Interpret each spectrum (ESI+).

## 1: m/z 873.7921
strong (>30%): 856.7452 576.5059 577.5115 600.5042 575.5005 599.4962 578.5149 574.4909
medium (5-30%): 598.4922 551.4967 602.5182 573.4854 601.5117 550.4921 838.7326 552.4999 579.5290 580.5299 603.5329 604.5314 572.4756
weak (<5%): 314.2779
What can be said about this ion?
Tentative composition C56H105O6+. This ion alone may not settle the call. tR 10.0 min.

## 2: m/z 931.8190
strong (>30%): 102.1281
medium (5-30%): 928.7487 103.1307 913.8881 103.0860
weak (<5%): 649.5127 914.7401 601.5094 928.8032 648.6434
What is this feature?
Low-mass fragments fit 103.0860 C4H11N2O+, 102.1281 C6H16N+. tR 10.1 min.

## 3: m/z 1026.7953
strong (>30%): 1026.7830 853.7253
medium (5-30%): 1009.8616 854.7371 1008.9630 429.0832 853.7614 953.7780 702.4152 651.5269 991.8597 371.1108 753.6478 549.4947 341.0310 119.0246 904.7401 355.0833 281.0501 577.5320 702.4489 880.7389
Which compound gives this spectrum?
Neutral losses: C6H10O4 to 880.7389. tR 10.3 min.

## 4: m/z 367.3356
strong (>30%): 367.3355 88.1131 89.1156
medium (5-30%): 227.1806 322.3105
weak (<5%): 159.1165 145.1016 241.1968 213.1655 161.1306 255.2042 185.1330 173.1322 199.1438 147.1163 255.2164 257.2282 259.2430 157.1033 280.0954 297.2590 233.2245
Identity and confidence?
Low-mass fragments fit 159.1165 C12H15+, 145.1016 C11H13+, 88.1131 C5H14N+. tR 10.5 min.

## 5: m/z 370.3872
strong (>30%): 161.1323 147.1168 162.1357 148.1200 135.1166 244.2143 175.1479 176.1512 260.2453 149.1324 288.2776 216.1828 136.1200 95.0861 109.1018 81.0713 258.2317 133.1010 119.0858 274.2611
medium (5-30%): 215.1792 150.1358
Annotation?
Low-mass fragments fit 161.1323 C12H17+, 149.1324 C11H17+, 147.1168 C11H15+, 135.1166 C10H15+, 133.1010 C10H13+, 119.0858 C9H11+, 109.1018 C8H13+, 95.0861 C7H11+. tR 10.7 min.

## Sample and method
Sample: method: reversed-phase LC-MS positive mode QTOF; run type: pooled QC
Dataset: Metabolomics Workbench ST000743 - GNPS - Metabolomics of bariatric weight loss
Tags: Metabolomics Workbench, ST000743, MS analysis
MassIVE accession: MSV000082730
